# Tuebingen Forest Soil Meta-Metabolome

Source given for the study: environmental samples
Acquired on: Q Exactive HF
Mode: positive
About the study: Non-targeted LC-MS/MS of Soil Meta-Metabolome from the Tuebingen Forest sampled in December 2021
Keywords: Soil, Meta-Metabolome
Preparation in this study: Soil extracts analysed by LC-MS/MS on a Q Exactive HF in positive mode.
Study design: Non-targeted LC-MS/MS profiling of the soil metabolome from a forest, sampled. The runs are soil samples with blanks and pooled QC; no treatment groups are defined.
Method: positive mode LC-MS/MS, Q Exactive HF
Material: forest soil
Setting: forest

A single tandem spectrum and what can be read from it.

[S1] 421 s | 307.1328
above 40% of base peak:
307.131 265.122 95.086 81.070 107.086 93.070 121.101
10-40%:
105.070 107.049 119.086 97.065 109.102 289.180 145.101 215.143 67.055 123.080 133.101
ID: Neutral losses: C2H2O to 265.122. Low-mass fragments fit 123.080 C8H11O+, 119.086 C9H11+, 109.102 C8H13+, 107.086 C8H11+, 107.049 C7H7O+, 105.070 C8H9+, 97.065 C6H9O+, 95.086 C7H11+, 93.070 C7H9+.
